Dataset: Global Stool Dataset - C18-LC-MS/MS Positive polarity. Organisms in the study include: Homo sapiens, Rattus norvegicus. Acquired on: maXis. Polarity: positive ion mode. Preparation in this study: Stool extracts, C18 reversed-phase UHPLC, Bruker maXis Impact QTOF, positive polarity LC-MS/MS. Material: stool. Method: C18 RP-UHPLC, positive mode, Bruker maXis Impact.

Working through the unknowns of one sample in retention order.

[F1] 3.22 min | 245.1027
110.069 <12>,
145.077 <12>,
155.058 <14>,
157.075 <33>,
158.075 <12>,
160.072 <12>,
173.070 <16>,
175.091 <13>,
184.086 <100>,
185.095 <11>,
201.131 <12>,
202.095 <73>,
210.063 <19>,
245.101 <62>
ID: Ion formula probably C12H13N4O2+.

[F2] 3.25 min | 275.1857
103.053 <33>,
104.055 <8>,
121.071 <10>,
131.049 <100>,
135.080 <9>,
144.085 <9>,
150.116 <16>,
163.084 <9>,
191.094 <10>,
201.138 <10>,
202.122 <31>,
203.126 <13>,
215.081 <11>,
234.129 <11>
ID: Ranked ion formulas (unconfirmed): C15H23N4O+, score 0.46. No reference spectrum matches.

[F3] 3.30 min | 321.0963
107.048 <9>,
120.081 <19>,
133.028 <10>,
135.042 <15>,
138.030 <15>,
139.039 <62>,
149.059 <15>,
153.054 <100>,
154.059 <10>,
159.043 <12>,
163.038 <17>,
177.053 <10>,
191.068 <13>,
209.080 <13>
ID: Losses from the precursor: C6H10O5 to 159.043. Low-mass fragments fit 153.054 C8H9O3+, 139.039 C7H7O3+. No confident formula. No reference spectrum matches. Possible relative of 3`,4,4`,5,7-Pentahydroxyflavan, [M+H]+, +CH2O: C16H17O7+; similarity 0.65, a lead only.

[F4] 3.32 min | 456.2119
119.072 <35> C8H9N+•,
120.082 <22>,
129.104 <15>,
136.076 <23>,
187.110 <16> C11H13N3+•,
252.104 <27>,
254.117 <70> C16H16NO2+,
269.128 <54> C16H17N2O2+,
298.108 <25>,
315.132 <100> C17H19N2O4+,
316.138 <21>,
383.195 <20> C22H27N2O4+ (C2H3NO2 lost),
384.199 <17>,
428.219 <17>
ID: [M+H]+ of C24H29N3O6; a weak lead is Renieramide, CC(C)CC1NC(=O)C(N)Cc2ccc(O)c(c2)Oc2ccc(cc2)CC(C(=O)O)NC1=O or something close to it. Confidence 0.50.
Chance of each structure for C24H29N3O6 [M+H]+: Renieramide, CC(C)CC1NC(=O)C(N)Cc2ccc(O)c(c2)Oc2ccc(cc2)CC(C(=O)O)NC1=O (40%) | something else (60%)

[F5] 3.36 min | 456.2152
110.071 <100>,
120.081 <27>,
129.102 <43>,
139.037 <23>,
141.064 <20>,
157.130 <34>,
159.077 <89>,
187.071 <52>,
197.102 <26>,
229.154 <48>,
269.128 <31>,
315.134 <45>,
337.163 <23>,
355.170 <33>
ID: Low-mass fragments fit 129.102 C6H13N2O+, 120.081 C8H10N+. No confident formula. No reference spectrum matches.

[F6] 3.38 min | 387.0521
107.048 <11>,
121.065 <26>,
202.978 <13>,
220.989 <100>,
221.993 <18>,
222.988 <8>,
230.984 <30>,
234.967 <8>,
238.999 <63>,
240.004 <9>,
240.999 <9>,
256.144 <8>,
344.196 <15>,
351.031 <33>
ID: Losses from the precursor: 2 H2O to 351.031. Low-mass fragments fit 121.065 C8H9O+. No confident formula. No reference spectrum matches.

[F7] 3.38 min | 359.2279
113.107 <12> C6H13N2+,
132.099 <12>,
138.091 <20> C8H12NO+,
141.101 <41> C7H13N2O+,
155.117 <79> C8H15N2O+,
156.101 <29> C8H14NO2+,
166.087 <24>,
183.112 <40> C9H15N2O2+,
200.138 <100> C9H18N3O2+,
201.123 <98> C9H17N2O3+,
202.128 <11>,
255.169 <14> C13H23N2O3+,
279.171 <12>,
325.173 <11>
ID: [M+H]+ of C16H30N4O5; a weak lead is Asn-Ile-Leu, CCC(C)C(NC(=O)C(N)CC(N)=O)C(=O)NC(CC(C)C)C(=O)O or something close to it. Likely class: Polypeptides. Confidence 0.51.

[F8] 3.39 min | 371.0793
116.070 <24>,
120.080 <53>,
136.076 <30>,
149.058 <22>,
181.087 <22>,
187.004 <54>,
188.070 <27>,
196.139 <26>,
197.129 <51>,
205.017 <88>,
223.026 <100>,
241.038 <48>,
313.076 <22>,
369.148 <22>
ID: Low-mass fragments fit 120.080 C8H10N+, 116.070 C5H10NO2+. No confident formula. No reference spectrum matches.

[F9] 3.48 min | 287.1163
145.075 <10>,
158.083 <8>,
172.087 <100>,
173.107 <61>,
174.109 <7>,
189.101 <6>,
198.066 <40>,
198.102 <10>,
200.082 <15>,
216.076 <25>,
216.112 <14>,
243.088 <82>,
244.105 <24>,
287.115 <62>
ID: Low-mass fragments fit 173.107 C11H13N2+, 145.075 C9H9N2+. Ranked ion formulas (unconfirmed): C12H20N2O4P+, score 0.47. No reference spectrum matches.

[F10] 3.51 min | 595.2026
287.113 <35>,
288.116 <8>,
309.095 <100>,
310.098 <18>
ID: Ion formula probably C28H28N8NaO6+. Confidence 0.55.

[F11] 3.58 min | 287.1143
92.050 <12> C6H6N+,
108.044 <75> C6H6NO+,
145.075 <14> C9H9N2+,
156.011 <63>,
172.087 <100> C10H10N3+,
173.107 <58> C11H13N2+,
198.066 <39> C11H8N3O+ (C3H7NO2 lost),
198.101 <12> C12H12N3+ (C2H3NO3 lost),
200.081 <12> C11H10N3O+ (C3H5NO2 lost),
216.076 <29> C11H10N3O2+ (C3H5NO lost),
216.113 <15> C12H14N3O+ (C2HNO2 lost),
243.087 <67> C12H11N4O2+ (C2H4O lost),
244.104 <22>,
287.113 <48> precursor
ID: [M+H]+ of C14H14N4O3, probably 10-(2-hydroxyethyl)-7,8-dimethylbenzo[g]pteridine-2,4-dione, Cc1cc2nc3c(=O)[nH]c(=O)nc-3n(CCO)c2cc1C. Likely class: Pteridines and derivatives. Confidence 0.75.
Chance of each structure for C14H14N4O3 [M+H]+: 10-(2-hydroxyethyl)-7,8-dimethylbenzo[g]pteridine-2,4-dione, Cc1cc2nc3c(=O)[nH]c(=O)nc-3n(CCO)c2cc1C (75%) | something else (25%)

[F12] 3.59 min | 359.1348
120.081 <11>,
141.102 <23> C7H13N2O+,
156.100 <16>,
158.099 <13>,
159.092 <11>,
172.087 <29> C10H10N3+,
184.092 <12>,
201.122 <69>,
203.118 <10>,
214.096 <10> C12H12N3O+,
215.139 <9>,
243.087 <82> C12H11N4O2+,
244.092 <11>,
359.135 <100> precursor
ID: Ion formula probably C17H19N4O5+. Confidence 0.64.
Chance of each structure: Riboflavin, Cc1cc2nc3c(=O)[nH]c(=O)nc-3n(CC(O)C(O)C(O)CO)c2cc1C as [M+H-H2O]+ (14%) | Cc1cc2nc3c(=O)[nH]c(=O)nc-3n(CC3OCC(O)C3O)c2cc1C as [M+H]+ (4%) | Cc1cc2nc3c(O)nc(=O)n(C4CC(O)C(CO)O4)c3nc2cc1C as [M+H]+ (in silico) (4%) | something else (78%)

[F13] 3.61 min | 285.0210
92.050 <16> C6H6N+ (piece *c1ccc(N)cc1),
108.044 <100> C6H6NO+,
109.047 <8>,
130.016 <17> C4H5ClN3+ (piece *Nc1ccc(Cl)nn1),
156.011 <95> C6H6NO2S+ (piece *S(=O)(=O)c1ccc(N)cc1),
157.013 <6>,
172.086 <12> C10H10N3+,
173.106 <7>,
198.066 <5>,
216.075 <5>,
243.087 <11>
ID: [M+H]+ of C10H9ClN4O2S, probably Sulfachloropyridazine, Nc1ccc(S(=O)(=O)Nc2ccc(Cl)nn2)cc1. Confidence 0.88.
Chance of each structure for C10H9ClN4O2S [M+H]+: Sulfachloropyridazine, Nc1ccc(S(=O)(=O)Nc2ccc(Cl)nn2)cc1 (88%) | Sulfaclozine, Nc1ccc(S(=O)(=O)Nc2cncc(Cl)n2)cc1 (4%) | something else (8%)

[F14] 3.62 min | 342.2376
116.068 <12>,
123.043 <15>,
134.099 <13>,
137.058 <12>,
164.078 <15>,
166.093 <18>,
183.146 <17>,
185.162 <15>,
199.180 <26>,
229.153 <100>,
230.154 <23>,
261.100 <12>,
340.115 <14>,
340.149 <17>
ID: C17H32N3O4+; most likely C17H31N3O4 as [M+H]+. No structure assigned.

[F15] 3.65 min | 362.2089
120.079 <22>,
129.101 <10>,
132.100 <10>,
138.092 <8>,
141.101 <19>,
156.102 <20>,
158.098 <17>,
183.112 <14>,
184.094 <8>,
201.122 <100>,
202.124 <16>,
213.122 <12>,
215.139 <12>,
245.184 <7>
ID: Ion formula probably C16H30N3O6+. What was isolated is the M+2 isotope of that ion. Confidence 0.55.

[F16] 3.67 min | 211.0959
103.053 <6> C8H7+,
107.047 <4>,
121.064 <12> C8H9O+ (C3H6O3 lost),
123.044 <100> C7H7O2+ (C4H8O2 lost),
124.047 <11>,
137.060 <5> C8H9O2+ (C3H6O2 lost),
147.080 <4>,
149.059 <76> C9H9O2+ (C2H6O2 lost),
150.063 <7>,
165.090 <20> C10H13O2+ (CH2O2 lost),
193.084 <4>
ID: [M+H]+ of C11H14O4; best candidate, uncertain: O=C(O)CCCCc1cc(O)cc(O)c1. Confidence 0.59.
Chance of each structure for C11H14O4 [M+H]+: O=C(O)CCCCc1cc(O)cc(O)c1 (59%) | 5-34DiHydroxyPhenylValeric acid, O=C(O)CCCCc1ccc(O)c(O)c1 (6%) | something else (35%)

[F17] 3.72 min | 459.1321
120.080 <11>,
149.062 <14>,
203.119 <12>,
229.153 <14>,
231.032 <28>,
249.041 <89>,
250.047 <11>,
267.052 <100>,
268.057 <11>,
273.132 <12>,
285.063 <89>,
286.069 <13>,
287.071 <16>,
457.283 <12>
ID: Low-mass fragments fit 120.080 C8H10N+. Ranked ion formulas (unconfirmed): C21H23N4O6S+, score 0.17. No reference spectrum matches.

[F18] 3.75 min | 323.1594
96.080 <4>,
124.075 <17> C7H10NO+,
136.075 <54> C8H10NO+,
137.079 <6>,
164.070 <100> C9H10NO2+,
165.073 <10>,
182.081 <17> C9H12NO3+
ID: Ion formula probably C16H23N2O5+. Confidence 0.51.

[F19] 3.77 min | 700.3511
182.079 <6>,
187.069 <6>,
201.122 <21> C9H17N2O3+,
229.117 <12> C10H17N2O4+,
229.154 <100> C11H21N2O3+,
230.156 <16>,
244.093 <13>,
256.129 <4>,
286.140 <11>,
313.140 <5> C15H17N6O2+,
343.159 <10>,
359.118 <6>,
444.208 <7> C18H30N5O8+,
472.204 <14>
ID: Ion formula probably C30H50N7O12+. Confidence 0.69.

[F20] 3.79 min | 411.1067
120.081 <6> C8H10N+,
206.048 <11> C10H9ClN3+,
207.051 <6>,
232.028 <7>,
234.039 <5> C11H8NO5+,
236.037 <4>,
250.038 <10>,
273.024 <5>,
277.048 <100> C12H10ClN4O2+,
278.051 <21>,
279.046 <29>,
280.048 <5>,
393.097 <5>,
411.106 <31> precursor
ID: C17H20ClN4O6+; most likely C17H19ClN4O6 as [M+H]+. No structure assigned. Likely class: Pteridines and derivatives. Confidence 0.75.
Chance of each structure for C17H19ClN4O6 [M+H]+: CCc1cc2c(cc1Cl)nc1c(=O)[nH]c(=O)nc-1n2CC(O)C(O)C(O)CO (10%) | Cc1cc2nc3c(=O)n(Cl)c(=O)nc-3n(CC(O)C(O)C(O)CO)c2cc1C (9%) | Cc1cc2c(nc3c(=O)[nH]c(=O)nc-3n2CC(O)C(O)C(O)CO)c(Cl)c1C (in silico) (7%) | something else (74%)

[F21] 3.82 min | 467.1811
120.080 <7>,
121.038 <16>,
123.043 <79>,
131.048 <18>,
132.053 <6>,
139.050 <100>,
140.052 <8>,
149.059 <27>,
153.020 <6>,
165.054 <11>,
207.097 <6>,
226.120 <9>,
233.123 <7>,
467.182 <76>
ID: Low-mass fragments fit 139.050 C6H7N2O2+, 120.080 C8H10N+. No confident formula. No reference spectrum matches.

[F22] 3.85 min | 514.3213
129.102 <6> C6H13N2O+,
136.076 <16>,
137.080 <8>,
187.107 <100> C8H15N2O3+,
187.144 <14> C9H19N2O2+,
188.110 <13>,
191.082 <7>,
197.127 <18> C10H17N2O2+,
215.138 <13> C10H19N2O3+,
223.107 <7> C11H15N2O3+,
227.110 <7>,
229.153 <6> C11H21N2O3+,
300.193 <10>,
310.211 <7> C16H28N3O3+
ID: Ion formula probably C24H44N5O7+. This scan alone may not settle the call. Confidence 0.79.

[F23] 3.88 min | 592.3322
120.081 <23> C8H10N+,
136.074 <19> C6H8N4+•,
157.096 <29> C7H13N2O2+,
185.092 <19> C8H13N2O3+,
187.104 <22>,
199.181 <26>,
229.152 <35>,
243.087 <53> C12H11N4O2+,
279.132 <100> C14H19N2O4+,
330.176 <19> C13H24N5O5+,
359.134 <77> C17H19N4O5+,
360.133 <27>,
366.165 <32> C17H24N3O6+,
377.140 <37>
ID: Ion formula probably C29H46N5O8+. Confidence 0.54.

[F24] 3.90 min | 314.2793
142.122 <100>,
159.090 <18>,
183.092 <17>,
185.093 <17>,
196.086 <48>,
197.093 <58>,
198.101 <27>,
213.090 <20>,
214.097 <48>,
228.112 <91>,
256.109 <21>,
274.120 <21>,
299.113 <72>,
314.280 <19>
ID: The ion is C17H36N3O2+. This scan alone may not settle the call. Some main peaks are unassigned, so the spectrum may be mixed.

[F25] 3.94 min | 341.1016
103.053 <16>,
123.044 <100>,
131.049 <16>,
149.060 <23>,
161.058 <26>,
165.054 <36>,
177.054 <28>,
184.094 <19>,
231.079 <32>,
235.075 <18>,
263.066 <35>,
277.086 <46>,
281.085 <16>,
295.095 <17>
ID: Losses from the precursor: CH2O2 to 295.095. Low-mass fragments fit 123.044 C7H7O2+, 103.053 C8H7+. No confident formula. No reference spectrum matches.

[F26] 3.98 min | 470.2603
101.070 <30> C4H9N2O+,
132.101 <24> C6H14NO2+,
138.089 <8>,
183.112 <100> C9H15N2O2+,
184.117 <12>,
193.092 <11> C5H13N4O4+,
197.128 <47> C10H17N2O2+,
211.107 <27> C10H15N2O3+,
228.132 <14> C10H18N3O3+,
242.149 <49> C11H20N3O3+,
243.132 <55> C11H19N2O4+,
244.136 <10>,
260.159 <8> C11H22N3O4+,
339.166 <23>
ID: C21H36N5O7+; most likely C21H35N5O7 as [M+H]+. No structure assigned. Confidence 0.84.
Chance of each structure for C21H35N5O7 [M+H]+: CC(C)CC(NC(=O)C(CCC(N)=O)NC(=O)C(NC(=O)C1CCC(=O)N1)C(C)C)C(=O)O (in silico) (8%) | CCC(C)C(NC(=O)C(CCC(N)=O)NC(=O)C(NC(=O)C1CCC(=O)N1)C(C)C)C(=O)O (in silico) (7%) | something else (85%)

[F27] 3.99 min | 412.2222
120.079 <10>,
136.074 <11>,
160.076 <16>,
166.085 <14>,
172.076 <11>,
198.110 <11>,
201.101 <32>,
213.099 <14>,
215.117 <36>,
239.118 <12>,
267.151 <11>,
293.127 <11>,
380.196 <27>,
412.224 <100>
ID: Losses from the precursor: CH4O to 380.196. No confident formula. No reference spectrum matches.

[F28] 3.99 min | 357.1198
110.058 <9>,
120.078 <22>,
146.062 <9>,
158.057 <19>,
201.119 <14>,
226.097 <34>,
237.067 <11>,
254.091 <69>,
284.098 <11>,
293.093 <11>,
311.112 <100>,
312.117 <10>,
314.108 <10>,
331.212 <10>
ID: Ion formula probably C20H18N2NaO3+. Another ion of the same compound would help confirm this.

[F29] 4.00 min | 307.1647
122.058 <9>,
124.074 <10>,
126.093 <4>,
136.075 <100> C8H10NO+,
137.079 <9>,
138.091 <57> C8H12NO+,
139.038 <4>,
139.093 <6>,
152.070 <16> C8H10NO2+,
160.080 <4>,
164.071 <90> C9H10NO2+,
165.072 <13>,
182.079 <6> C9H12NO3+,
263.136 <4>
ID: The ion is C16H23N2O4+. This scan alone may not settle the call. Confidence 0.97.
